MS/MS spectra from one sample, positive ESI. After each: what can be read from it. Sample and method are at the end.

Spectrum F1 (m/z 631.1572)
631.1641 [999] (C28H32NaO15+ precursor)
304.0923 [178]
303.0865 [160] (C16H15O6+)
258.0573 [141]
369.0469 [130] (C15H13O11+)
207.0648 [123] (C11H11O4+)
321.9396 [123]
463.1205 [123]
341.0630 [111]
534.1059 [100]
Identity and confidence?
Ion formula probably C28H32NaO15+. A better scan would help confirm this. Retention 171 s.

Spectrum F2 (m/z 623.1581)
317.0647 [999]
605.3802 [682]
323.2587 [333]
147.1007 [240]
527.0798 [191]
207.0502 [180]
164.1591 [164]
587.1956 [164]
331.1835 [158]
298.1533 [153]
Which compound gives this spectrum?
Ion formula C28H31O16+; adduct and structure open. A better scan would help confirm this. Retention 175 s.

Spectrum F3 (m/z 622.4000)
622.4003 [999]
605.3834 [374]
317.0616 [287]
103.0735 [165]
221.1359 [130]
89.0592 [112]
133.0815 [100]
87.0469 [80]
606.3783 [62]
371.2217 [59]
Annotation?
Ion formula probably C27H60NO14+. A better scan would help confirm this. Retention 176 s.

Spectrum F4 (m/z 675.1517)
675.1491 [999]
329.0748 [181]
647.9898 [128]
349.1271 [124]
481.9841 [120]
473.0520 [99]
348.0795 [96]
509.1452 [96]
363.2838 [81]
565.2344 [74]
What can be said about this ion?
Ion formula probably C29H32NaO17+. Retention 177 s.

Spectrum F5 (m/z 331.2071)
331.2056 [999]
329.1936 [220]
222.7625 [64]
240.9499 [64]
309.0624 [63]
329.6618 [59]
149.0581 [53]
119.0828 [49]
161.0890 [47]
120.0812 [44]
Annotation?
Low-mass fragments fit 120.0812 C8H10N+. Often a marker: 120.0812 (phenylalanine immonium); isomers are possible. Retention 180 s.

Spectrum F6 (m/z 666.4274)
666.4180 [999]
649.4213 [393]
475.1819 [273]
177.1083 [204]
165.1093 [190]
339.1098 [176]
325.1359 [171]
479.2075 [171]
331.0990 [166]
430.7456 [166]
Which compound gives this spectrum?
Ion formula probably C29H64NO15+. A better scan would help confirm this. Retention 182 s.

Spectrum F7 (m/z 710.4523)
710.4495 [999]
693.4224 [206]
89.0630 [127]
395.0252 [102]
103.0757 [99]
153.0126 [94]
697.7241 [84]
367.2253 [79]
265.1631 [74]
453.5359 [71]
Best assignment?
Ion formula probably C31H68NO16+. A better scan would help confirm this. Retention 189 s.

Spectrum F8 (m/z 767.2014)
317.0609 [999]
145.0512 [425]
318.0651 [369]
103.0408 [217]
274.0532 [185]
128.0390 [165]
433.1347 [144] (C18H25O12+)
99.0428 [136] (C5H7O2+)
83.0564 [132]
217.0486 [132] (C12H9O4+)
What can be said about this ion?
Ion formula probably C34H39O20+. Retention 198 s.

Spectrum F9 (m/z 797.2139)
347.0744 [999] (C17H15O8+)
127.0370 [439] (C6H7O3+)
332.0456 [230]
145.0445 [174]
348.0767 [163]
347.0461 [159]
781.4906 [145]
205.0723 [128]
233.0582 [124] (C16H9O2+)
402.2460 [113]
Identity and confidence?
Ion formula probably C35H41O21+. Retention 200 s.

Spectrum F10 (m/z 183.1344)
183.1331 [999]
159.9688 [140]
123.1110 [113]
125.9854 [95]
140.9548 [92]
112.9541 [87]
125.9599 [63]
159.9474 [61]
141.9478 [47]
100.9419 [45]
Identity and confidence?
Ion formula probably C9H20NaO2+. Another ion of the same compound would help confirm this. Retention 200 s.

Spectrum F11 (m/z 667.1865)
361.0912 [999] (C18H17O8+)
362.0911 [167]
127.0378 [116] (C6H7O3+)
346.0647 [94]
300.0624 [91]
275.0503 [61]
258.9864 [58]
503.2924 [57]
410.9894 [41]
509.1689 [41]
What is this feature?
Likely formula C30H34O17 ([M+H]+, ion C30H35O17+). Likely class: Flavonoids. Retention 213 s.
Candidates for C30H34O17 [M+H]+, with the chance of each: Sudachiin B, COc1cc(-c2cc(=O)c3c(O)c(OC)c(O)c(OC)c3o2)ccc1OC1OC(COC(=O)CC(C)(O)COC=O)C(O)C(O)C1O 8%; Sudachiin C, COc1cc(-c2cc(=O)c3c(O)c(OC)c(OC4OC(COC(=O)CC(C)(O)COC=O)C(O)C(O)C4O)c(OC)c3o2)ccc1O 4%; COc1cc(-c2cc(=O)c3c(O)c(OC)c(OC(=O)CC(C)(O)CC(=O)O)c(OC)c3o2)ccc1OC1OC(CO)C(O)C(O)C1O 4%; COc1cc(-c2cc(=O)c3c(O)c(OC)c(OC4OC(COC(=O)CC(C)(O)CC(=O)O)C(O)C(O)C4O)c(OC)c3o2)ccc1O 3%; other 81%

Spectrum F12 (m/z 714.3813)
714.3826 [999] (C35H52N7O9+ precursor)
169.1326 [411] (C9H17N2O+)
197.1212 [168]
696.3492 [154]
198.1363 [127]
597.2949 [114] (C31H41N4O8+)
518.2651 [110]
256.1350 [101]
332.1817 [96]
697.3854 [87]
Best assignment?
Ion formula probably C35H52N7O9+. A better scan would help confirm this. Retention 215 s.

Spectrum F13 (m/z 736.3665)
736.3599 [999] (C35H51N7NaO9+ precursor)
664.3457 [166]
377.1886 [159]
692.3239 [143] (C34H47N5NaO9+ loss of CH4N2)
718.3569 [131] (C35H49N7NaO8+ loss of H2O)
430.7072 [127]
373.2313 [123]
596.7664 [123]
505.2135 [115]
250.0929 [107]
What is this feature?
Likely formula C35H51N7O9 ([M+Na]+, ion C35H51N7NaO9+). Likely class: Carboxylic acids and derivatives. Another ion of the same compound would help confirm this. Retention 216 s.

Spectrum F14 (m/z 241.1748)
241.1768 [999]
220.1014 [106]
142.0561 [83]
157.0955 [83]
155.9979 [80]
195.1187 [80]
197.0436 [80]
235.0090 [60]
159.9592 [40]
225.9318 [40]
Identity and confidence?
Ion formula C12H26NaO3+; adduct and structure open. Another ion of the same compound would help confirm this. Retention 219 s.

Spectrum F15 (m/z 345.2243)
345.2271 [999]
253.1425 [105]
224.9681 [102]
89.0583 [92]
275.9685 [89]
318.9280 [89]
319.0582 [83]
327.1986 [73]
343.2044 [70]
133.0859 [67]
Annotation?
Ion formula C16H34NaO6+; adduct and structure open. Another ion of the same compound would help confirm this. Retention 228 s.

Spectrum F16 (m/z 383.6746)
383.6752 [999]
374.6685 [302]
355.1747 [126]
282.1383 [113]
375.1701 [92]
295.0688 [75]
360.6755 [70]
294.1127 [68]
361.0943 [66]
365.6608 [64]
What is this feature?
Losses from the precursor: H2O to 365.6608. Retention 233 s.

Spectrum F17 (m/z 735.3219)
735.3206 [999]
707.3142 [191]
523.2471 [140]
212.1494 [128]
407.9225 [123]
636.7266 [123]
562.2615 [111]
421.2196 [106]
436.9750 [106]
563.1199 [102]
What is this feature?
Ion formula probably C37H44N8NaO7+. A better scan would help confirm this. Retention 236 s.

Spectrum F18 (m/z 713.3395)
713.3422 [999] (C37H45N8O7+ precursor)
685.3474 [121] (C36H45N8O6+ loss of CO)
256.1401 [90]
431.2108 [83]
120.0772 [79] (C3H10N3O2+)
159.0938 [79]
167.1069 [79] (C10H15O2+)
285.1407 [77]
489.1132 [73] (C23H17N6O7+)
379.2076 [69]
Annotation?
Likely formula C37H44N8O7 ([M+H]+, ion C37H45N8O7+). Likely class: Carboxylic acids and derivatives. A better scan would help confirm this. Retention 236 s.
Candidates for C37H44N8O7 [M+H]+, with the chance of each: CC1NC(=O)CNC(=O)CNC(=O)C(Cc2ccccc2)NC(=O)C(Cc2c[nH]c3ccccc23)NC(=O)C2CCCN2C(=O)C2CCCN2C1=O (in silico) 19%; other 81%

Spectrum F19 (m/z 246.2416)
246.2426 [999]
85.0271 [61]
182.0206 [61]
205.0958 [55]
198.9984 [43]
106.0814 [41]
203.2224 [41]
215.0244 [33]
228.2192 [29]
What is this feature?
Ion formula probably C14H32NO2+. A better scan would help confirm this. Retention 253 s.

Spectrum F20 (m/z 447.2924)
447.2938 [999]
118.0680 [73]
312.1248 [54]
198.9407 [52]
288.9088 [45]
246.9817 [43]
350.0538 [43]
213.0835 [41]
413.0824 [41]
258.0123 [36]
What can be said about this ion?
Ion formula probably C21H44NaO8+. Another ion of the same compound would help confirm this. Retention 254 s.

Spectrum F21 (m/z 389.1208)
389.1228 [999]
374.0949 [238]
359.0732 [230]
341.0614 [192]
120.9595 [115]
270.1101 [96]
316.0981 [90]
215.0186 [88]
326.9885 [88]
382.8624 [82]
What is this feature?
Ion formula C20H21O8+; adduct and structure open. A better scan would help confirm this. Retention 264 s.

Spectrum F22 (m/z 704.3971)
704.3973 [999] (C34H54N7O9+ precursor)
686.3841 [561] (C34H52N7O8+ loss of H2O)
687.3811 [466]
591.3145 [219]
377.2126 [163]
546.3034 [151]
205.0974 [143] (C11H13N2O2+)
407.1830 [143]
331.1730 [139]
173.0377 [127]
Identity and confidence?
Likely formula C34H53N7O9 ([M+H]+, ion C34H54N7O9+). Likely class: Carboxylic acids and derivatives. A better scan would help confirm this. Retention 267 s.

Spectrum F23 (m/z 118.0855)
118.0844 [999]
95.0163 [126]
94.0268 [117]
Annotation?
Ion formula probably C5H12NO2+. A better scan would help confirm this. Retention 269 s.

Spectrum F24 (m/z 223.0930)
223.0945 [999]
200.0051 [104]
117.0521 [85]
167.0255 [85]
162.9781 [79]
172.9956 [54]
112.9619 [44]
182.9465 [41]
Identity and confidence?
Ion formula probably C10H16NaO4+. Another ion of the same compound would help confirm this. Retention 272 s.

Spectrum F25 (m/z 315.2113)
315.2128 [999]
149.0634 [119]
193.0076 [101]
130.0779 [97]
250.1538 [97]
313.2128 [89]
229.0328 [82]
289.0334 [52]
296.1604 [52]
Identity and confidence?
Ion formula C15H32NaO5+; adduct and structure open. Another ion of the same compound would help confirm this. Retention 273 s.

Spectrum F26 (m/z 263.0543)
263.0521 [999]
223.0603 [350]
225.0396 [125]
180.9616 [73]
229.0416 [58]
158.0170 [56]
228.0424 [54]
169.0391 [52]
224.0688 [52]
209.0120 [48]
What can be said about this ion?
Reads as siloxane background ion. A better scan would help confirm this. Retention 285 s.

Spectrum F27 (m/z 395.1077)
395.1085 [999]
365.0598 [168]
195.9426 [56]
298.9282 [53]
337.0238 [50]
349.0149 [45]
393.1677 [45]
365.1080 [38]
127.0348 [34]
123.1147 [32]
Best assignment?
Ion formula C20H20NaO7+; adduct and structure open. A better scan would help confirm this. Retention 290 s.

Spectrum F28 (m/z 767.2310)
395.1104 [999]
396.1132 [287]
380.0833 [127]
229.0471 [103]
397.1146 [87]
420.9071 [76]
431.9953 [66]
398.1245 [63]
471.0565 [63] (C22H15O12+)
581.8680 [61]
Annotation?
Ion formula C40H40NaO14+; adduct and structure open. A better scan would help confirm this. Retention 293 s.

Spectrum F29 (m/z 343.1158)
343.1177 [999] (C19H19O6+ precursor)
313.0678 [392] (C17H13O6+ loss of C2H6)
330.0696 [102]
285.0725 [101] (C16H13O5+ loss of C3H6O)
314.0719 [73]
153.0171 [54] (C7H5O4+)
284.0637 [48]
312.0642 [44]
328.0935 [30]
314.0405 [29]
Best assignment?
Likely formula C19H18O6 ([M+H]+, ion C19H19O6+). A better scan would help confirm this. Retention 294 s.
Candidates for C19H18O6 [M+H]+, with the chance of each: 6-Demethoxytangeretin, COc1ccc(-c2cc(=O)c3c(OC)cc(OC)c(OC)c3o2)cc1 15%; other 85%

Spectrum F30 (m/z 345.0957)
345.0938 [999] (C18H17O7+ precursor)
343.1162 [593]
330.0718 [367]
313.0709 [323] (C17H13O6+ loss of CH4O)
284.0660 [109]
314.0708 [93]
312.0634 [83]
181.0136 [73] (C8H5O5+)
241.0481 [59] (C14H9O4+)
285.0749 [59] (C16H13O5+ loss of C2H4O2)
Best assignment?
Ion formula C18H17O7+; adduct and structure open. Likely class: Flavonoids. Retention 295 s.

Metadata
Source: Citrus sinensis
Acquired on: maXis 4G
Study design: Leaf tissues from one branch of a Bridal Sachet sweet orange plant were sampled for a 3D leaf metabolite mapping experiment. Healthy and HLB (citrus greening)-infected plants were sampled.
Extract: ethanol (100%)
Material: leaf
Dataset: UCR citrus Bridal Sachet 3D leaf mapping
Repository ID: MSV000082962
